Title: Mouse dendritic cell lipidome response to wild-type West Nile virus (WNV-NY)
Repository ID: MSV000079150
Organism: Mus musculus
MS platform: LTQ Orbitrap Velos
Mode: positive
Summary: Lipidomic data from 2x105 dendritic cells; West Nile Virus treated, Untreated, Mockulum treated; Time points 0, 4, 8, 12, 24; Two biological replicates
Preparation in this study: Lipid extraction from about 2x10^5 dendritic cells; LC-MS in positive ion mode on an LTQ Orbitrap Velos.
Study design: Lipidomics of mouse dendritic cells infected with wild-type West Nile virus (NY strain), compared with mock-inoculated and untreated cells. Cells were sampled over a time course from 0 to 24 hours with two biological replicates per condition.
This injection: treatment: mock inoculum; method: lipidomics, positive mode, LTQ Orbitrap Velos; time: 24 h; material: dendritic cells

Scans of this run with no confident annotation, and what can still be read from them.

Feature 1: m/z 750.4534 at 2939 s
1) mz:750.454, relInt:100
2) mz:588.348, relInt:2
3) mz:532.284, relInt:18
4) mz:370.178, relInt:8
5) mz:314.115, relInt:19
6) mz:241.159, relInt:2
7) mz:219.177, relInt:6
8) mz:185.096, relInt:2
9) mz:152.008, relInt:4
Likely formula C44H61N3O6 ([M+Na]+, ion C44H61N3NaO6+). Estimated probability 0.86.
Chance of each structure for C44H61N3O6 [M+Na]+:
  CC(C)(C)c1cc(Cn2c(=O)n(Cc3cc(C(C)(C)C)c(O)c(C(C)(C)C)c3)c(=O)n(Cc3cc(C(C)(C)C)c(O)c(C(C)(C)C)c3)c2=O)ccc1O: 24%
  CCCCc1cc(O)ccc1Cn1c(=O)n(Cc2cc(CCCC)c(O)c(CCCC)c2)c(=O)n(Cc2cc(CCCC)c(O)c(CCCC)c2)c1=O: 3%
  something else: 73%

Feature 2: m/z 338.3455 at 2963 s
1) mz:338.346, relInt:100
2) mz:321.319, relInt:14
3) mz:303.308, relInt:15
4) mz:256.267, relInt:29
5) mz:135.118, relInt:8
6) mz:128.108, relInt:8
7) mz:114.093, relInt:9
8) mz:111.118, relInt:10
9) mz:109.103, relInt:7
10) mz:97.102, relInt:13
Mass differences fit NH3 to 321.319, H2O + NH3 to 303.308. Assigned ions: 321.319 C22H41O+, 303.308 C22H39+, 256.267 C16H34NO+, 97.102 C7H13+. Likely the lipid FA 22:1 amide (C22H43NO, [M+H]+). Estimated probability 0.87.

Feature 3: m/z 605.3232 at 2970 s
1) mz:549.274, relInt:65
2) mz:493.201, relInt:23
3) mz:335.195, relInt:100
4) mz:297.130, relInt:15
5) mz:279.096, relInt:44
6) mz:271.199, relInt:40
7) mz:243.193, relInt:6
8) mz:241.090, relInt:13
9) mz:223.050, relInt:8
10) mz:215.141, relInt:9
[M+H]+ of C33H50O6P2, probably Bis (2,4-di-tert-butylphenyl) pentaerythritol diphosphite, CC(C)(C)c1ccc(OP2OCC3(CO2)COP(Oc2ccc(C(C)(C)C)cc2C(C)(C)C)OC3)c(C(C)(C)C)c1. This scan alone may not settle the call. Estimated probability 0.73.
Chance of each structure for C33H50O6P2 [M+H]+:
  Bis (2,4-di-tert-butylphenyl) pentaerythritol diphosphite, CC(C)(C)c1ccc(OP2OCC3(CO2)COP(Oc2ccc(C(C)(C)C)cc2C(C)(C)C)OC3)c(C(C)(C)C)c1: 73%
  something else: 27%

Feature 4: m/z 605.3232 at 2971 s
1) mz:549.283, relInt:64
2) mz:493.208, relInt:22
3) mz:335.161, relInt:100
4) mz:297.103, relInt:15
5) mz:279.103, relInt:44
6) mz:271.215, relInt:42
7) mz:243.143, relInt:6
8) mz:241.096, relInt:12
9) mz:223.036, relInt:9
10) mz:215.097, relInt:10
Ion formula C33H51O6P2+; adduct and structure open. This scan alone may not settle the call.

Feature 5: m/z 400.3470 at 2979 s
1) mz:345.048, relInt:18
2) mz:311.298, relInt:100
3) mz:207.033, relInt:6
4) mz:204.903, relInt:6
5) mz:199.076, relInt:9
Best ion formula, uncertain: C23H46NO4+. Estimated probability 0.77.

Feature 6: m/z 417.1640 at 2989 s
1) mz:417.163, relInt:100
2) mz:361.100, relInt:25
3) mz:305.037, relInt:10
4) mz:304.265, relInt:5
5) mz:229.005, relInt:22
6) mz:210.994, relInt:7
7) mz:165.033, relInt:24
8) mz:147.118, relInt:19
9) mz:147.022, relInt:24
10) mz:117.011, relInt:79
[M+H]+ of C19H30O6P2; a weak lead is CC(C)(C)c1ccc(OP2OCC3(COP(O)OC3)CO2)c(C(C)(C)C)c1 or something close to it. Estimated probability 0.52.
Chance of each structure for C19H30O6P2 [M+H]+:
  CC(C)(C)c1ccc(OP2OCC3(COP(O)OC3)CO2)c(C(C)(C)C)c1: 35%
  CC(C)(C)c1cccc(C(C)(C)C)c1OP1OCC2(COP(O)OC2)CO1 (in silico): 3%
  something else: 62%

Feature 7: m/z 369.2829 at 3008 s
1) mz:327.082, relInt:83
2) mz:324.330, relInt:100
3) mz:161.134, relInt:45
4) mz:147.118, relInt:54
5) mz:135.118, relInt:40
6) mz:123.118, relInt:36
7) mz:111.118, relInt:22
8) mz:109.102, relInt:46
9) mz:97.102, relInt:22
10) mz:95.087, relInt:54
Low-mass fragments fit 147.118 C11H15+, 109.102 C8H13+, 95.087 C7H11+. No formula scored well. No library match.

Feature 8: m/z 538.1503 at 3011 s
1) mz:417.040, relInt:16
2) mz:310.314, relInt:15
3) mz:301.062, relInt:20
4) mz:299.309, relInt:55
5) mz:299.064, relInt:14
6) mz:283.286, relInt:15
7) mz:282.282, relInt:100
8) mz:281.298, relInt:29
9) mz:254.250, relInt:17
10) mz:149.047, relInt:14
No formula scored well. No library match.
